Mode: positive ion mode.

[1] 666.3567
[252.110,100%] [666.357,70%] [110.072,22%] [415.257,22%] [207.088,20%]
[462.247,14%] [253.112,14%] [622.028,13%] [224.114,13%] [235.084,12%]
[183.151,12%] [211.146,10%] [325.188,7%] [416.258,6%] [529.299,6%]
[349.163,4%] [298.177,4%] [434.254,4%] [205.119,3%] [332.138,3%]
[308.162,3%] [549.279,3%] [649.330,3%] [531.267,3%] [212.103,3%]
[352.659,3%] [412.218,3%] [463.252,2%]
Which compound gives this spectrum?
Likely formula C29H47N9O9 ([M+H]+, ion C29H48N9O9+). tR 2.7 min.
Peak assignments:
110.072 = C5H8N3+
207.088 = C9H11N4O2+
211.146 = C11H19N2O2+
529.299 = C23H41N6O8+ (C6H7N3O lost)
666.357 = precursor
Chance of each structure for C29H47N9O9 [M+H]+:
CCC(C)C(NC(=O)C1CCCN1C(=O)C(CC(N)=O)NC(=O)C(N)Cc1cnc[nH]1)C(=O)NC(CO)C(=O)NC(C(=O)O)C(C)C (in silico): 8%
CC(C)CC(NC(=O)C1CCCN1C(=O)C(CC(N)=O)NC(=O)C(N)Cc1cnc[nH]1)C(=O)NC(CO)C(=O)NC(C(=O)O)C(C)C (in silico): 5%
not listed: 87%

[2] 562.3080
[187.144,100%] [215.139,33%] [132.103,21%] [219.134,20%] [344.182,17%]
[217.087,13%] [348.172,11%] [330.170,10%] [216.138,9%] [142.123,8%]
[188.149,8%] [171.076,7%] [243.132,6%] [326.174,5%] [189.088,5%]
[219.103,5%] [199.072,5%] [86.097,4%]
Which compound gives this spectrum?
Small ions: 171.076 C7H11N2O3+, 142.123 C8H16NO+. tR 3.0 min.

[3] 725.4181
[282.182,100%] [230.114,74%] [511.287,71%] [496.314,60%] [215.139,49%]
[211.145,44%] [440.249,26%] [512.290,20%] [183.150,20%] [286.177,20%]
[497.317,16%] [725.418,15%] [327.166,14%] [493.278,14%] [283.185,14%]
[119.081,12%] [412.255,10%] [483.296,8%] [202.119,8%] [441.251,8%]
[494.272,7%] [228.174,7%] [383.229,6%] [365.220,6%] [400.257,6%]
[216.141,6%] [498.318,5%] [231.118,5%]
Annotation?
Likely formula C33H56N8O10 ([M+H]+, ion C33H57N8O10+). tR 3.1 min.
Peak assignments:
119.081 = C4H11N2O2+
202.119 = C8H16N3O3+
211.145 = C11H19N2O2+
215.139 = C10H19N2O3+
230.114 = C9H16N3O4+
282.182 = C14H24N3O3+
286.177 = C13H24N3O4+
725.418 = precursor

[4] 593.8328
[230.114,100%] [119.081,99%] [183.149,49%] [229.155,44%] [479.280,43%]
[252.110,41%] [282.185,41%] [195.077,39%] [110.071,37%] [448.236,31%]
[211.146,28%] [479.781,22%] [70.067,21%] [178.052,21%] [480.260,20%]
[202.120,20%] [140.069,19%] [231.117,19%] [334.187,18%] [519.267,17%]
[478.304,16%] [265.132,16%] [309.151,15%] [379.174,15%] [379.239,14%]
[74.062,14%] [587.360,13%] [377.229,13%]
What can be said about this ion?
Small ions: 119.081 C4H11N2O2+, 110.071 C5H8N3+. Often a marker: 110.071 (histidine immonium); isomers are possible. tR 3.2 min.

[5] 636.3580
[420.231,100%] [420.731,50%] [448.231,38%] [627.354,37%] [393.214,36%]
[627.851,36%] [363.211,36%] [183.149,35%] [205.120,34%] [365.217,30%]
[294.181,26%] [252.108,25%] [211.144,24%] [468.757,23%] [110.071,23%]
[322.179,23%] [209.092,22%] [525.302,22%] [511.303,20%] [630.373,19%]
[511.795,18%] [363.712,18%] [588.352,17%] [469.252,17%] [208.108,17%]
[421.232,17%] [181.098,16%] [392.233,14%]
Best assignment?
Small ions: 110.071 C5H8N3+. Often a marker: 110.071 (histidine immonium); isomers are possible. tR 3.4 min.

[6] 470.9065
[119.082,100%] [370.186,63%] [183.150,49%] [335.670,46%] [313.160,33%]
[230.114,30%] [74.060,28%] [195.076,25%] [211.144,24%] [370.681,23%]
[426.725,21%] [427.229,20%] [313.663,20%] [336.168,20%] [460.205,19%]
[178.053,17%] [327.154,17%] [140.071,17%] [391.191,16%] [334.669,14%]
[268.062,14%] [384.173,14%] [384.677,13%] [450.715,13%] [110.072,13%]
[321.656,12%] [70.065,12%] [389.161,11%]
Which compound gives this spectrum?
Small ions: 119.082 C4H11N2O2+, 74.060 C3H8NO+, 70.065 C4H8N+. tR 3.4 min.

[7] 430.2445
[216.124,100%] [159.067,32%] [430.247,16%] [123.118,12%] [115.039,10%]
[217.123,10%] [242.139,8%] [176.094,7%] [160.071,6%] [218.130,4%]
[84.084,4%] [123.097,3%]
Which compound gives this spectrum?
Likely COC(=O)CCC(=O)OCCN1C(C)(C)CC(OC(=O)CCC(=O)OC)CC1(C)C (C21H35NO8, [M+H]+). tR 3.4 min.
Peak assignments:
115.039 = C5H7O3+ (piece *C(=O)CCC(=O)OC)
159.067 = C7H11O4+ (piece *CCOC(=O)CCC(=O)OC)
216.124 = C10H18NO4+
217.123 = C14H17O2+
242.139 = C12H20NO4+ (C9H16O4 lost)
430.247 = precursor
Chance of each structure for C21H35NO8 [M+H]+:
COC(=O)CCC(=O)OCCN1C(C)(C)CC(OC(=O)CCC(=O)OC)CC1(C)C: 78%
not listed: 22%

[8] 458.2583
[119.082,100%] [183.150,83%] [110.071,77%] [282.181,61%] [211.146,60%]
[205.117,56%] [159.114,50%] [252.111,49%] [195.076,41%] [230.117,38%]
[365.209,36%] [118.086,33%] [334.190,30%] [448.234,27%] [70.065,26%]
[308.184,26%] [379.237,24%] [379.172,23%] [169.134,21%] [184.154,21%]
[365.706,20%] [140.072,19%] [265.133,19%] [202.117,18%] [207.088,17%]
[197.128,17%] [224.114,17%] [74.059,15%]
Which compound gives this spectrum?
Small ions: 140.072 C7H10NO2+, 119.082 C4H11N2O2+, 110.071 C5H8N3+, 70.065 C4H8N+. Often a marker: 110.071 (histidine immonium), 70.065 (proline immonium); isomers are possible. tR 3.4 min.

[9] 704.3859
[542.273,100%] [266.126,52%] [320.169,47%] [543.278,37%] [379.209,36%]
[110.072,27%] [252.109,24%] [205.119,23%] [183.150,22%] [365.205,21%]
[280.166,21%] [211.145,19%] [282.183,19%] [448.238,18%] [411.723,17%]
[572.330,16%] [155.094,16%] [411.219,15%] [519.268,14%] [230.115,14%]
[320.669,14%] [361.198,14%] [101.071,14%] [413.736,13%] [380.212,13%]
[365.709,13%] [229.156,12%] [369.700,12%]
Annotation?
Small ions: 101.071 C4H9N2O+. tR 3.6 min.

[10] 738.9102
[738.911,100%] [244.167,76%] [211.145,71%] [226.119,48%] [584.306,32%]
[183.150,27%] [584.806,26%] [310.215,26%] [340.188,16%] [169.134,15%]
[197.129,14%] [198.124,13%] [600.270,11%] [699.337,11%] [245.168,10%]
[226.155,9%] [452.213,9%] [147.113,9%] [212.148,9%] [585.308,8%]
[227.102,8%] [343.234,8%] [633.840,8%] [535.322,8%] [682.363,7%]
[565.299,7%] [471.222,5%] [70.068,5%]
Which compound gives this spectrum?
Small ions: 147.113 C6H15N2O2+. tR 3.6 min.

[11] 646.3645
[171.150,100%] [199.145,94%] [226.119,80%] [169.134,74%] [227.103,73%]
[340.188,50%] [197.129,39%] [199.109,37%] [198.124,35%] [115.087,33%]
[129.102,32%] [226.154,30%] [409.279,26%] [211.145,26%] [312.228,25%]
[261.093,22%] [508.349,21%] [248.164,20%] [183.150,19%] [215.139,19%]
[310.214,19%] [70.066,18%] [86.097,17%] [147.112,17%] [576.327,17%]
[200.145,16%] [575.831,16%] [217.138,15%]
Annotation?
Small ions: 147.112 C6H15N2O2+, 115.087 C5H11N2O+, 86.097 C5H12N+. Often a marker: 86.097 (leucine or isoleucine immonium); isomers are possible. tR 3.7 min.

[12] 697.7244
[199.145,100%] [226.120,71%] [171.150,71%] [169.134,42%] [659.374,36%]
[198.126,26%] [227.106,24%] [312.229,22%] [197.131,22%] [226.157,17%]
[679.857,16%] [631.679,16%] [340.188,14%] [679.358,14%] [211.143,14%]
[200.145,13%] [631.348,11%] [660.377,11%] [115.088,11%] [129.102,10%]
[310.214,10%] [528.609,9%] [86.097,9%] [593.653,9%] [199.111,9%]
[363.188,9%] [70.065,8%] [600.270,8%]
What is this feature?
Small ions: 86.097 C5H12N+, 70.065 C4H8N+. tR 3.7 min.

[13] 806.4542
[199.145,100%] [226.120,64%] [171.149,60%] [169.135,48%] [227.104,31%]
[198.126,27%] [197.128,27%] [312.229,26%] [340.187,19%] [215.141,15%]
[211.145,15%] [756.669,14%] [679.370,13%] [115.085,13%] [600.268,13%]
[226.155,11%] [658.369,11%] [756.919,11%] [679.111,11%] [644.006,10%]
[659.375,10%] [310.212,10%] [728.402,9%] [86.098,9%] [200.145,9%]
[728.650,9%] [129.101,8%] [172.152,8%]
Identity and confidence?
Small ions: 169.135 C9H17N2O+. tR 3.8 min.

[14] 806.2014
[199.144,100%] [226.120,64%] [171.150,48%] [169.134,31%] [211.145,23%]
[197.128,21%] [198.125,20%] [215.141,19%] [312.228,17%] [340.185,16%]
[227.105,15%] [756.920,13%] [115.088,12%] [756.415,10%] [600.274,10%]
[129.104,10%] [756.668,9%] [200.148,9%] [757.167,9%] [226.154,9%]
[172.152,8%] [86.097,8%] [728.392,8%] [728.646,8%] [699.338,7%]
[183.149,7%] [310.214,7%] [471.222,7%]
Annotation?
Small ions: 171.150 C9H19N2O+, 86.097 C5H12N+. tR 3.8 min.

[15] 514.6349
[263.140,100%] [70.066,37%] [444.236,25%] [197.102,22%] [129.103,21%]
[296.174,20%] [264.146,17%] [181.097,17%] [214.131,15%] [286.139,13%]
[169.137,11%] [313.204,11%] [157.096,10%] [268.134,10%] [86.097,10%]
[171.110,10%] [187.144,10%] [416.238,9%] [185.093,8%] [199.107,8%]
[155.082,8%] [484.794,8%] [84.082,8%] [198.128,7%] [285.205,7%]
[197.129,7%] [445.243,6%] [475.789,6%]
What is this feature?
Small ions: 155.082 C7H11N2O2+, 129.103 C6H13N2O+, 86.097 C5H12N+, 84.082 C5H10N+, 70.066 C4H8N+. Often a marker: 70.066 (proline immonium); isomers are possible. tR 3.8 min.

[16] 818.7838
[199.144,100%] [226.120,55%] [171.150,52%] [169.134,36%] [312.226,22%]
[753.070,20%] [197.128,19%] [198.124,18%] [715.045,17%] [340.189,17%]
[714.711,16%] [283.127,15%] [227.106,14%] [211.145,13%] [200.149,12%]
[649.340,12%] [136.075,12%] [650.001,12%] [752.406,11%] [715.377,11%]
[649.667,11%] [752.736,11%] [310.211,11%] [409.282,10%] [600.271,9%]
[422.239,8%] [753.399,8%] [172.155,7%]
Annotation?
Small ions: 171.150 C9H19N2O+. tR 3.8 min.

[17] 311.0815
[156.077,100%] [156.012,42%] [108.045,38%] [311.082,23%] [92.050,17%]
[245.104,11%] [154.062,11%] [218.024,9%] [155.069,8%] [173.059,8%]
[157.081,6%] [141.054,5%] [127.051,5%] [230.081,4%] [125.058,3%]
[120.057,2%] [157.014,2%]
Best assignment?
Likely Sulfadimethoxine, COc1cc(NS(=O)(=O)c2ccc(N)cc2)nc(OC)n1 (C12H14N4O4S, [M+H]+). tR 3.9 min.
Peak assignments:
92.050 = C6H6N+ (piece *c1ccc(N)cc1)
108.045 = C6H6NO+
127.051 = C5H7N2O2+ (C7H8N2O2S lost)
154.062 = C6H8N3O2+ (piece *Nc1cc(OC)nc(OC)n1)
156.012 = C6H6NO2S+ (piece *S(=O)(=O)c1ccc(N)cc1)
156.077 = C6H10N3O2+ (piece *Nc1cc(OC)nc(OC)n1)
218.024 = C6H8N3O4S+ (piece *S(=O)(=O)Nc1cc(OC)nc(OC)n1)
245.104 = C12H13N4O2+ (H2O2S lost)
311.082 = precursor
Chance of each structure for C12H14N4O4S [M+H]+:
Sulfadimethoxine, COc1cc(NS(=O)(=O)c2ccc(N)cc2)nc(OC)n1: 79%
sulphamoprine, COc1cc(OC)nc(NS(=O)(=O)c2ccc(N)cc2)n1: 9%
Sulfadoxine, COc1ncnc(NS(=O)(=O)c2ccc(N)cc2)c1OC: 5%
not listed: 7%

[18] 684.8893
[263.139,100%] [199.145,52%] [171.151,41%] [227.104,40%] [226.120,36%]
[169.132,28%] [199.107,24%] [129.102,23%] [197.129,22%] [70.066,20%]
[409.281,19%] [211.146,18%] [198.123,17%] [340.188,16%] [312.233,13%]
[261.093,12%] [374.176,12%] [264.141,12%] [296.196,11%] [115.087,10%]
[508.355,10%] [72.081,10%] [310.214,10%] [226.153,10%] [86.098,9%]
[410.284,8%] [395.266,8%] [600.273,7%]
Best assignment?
Small ions: 171.151 C9H19N2O+, 115.087 C5H11N2O+, 72.081 C4H10N+, 70.066 C4H8N+. Often a marker: 70.066 (proline immonium); isomers are possible. tR 4.1 min.

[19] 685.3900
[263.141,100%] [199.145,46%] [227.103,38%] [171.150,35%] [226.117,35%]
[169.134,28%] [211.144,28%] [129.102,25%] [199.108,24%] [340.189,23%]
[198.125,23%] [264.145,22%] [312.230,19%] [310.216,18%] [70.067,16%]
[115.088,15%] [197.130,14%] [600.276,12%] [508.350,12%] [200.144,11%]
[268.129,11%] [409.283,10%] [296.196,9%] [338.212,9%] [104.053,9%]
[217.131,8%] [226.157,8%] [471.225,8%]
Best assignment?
Small ions: 169.134 C9H17N2O+, 115.088 C5H11N2O+. tR 4.1 min.

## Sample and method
Organism or sample type: Homo sapiens
Instrument: maXis
Study design: Human breast milk from mothers of late preterm infants was profiled by untargeted metabolomics.
Preparation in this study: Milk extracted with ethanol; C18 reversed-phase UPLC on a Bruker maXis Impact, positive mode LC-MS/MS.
Extract: ethanol
Clinical group: healthy
Method: C18 RP-UPLC, positive mode, Bruker maXis Impact
Material: breast milk
Keywords: SEED, untargeted metabolomics, human breast milk
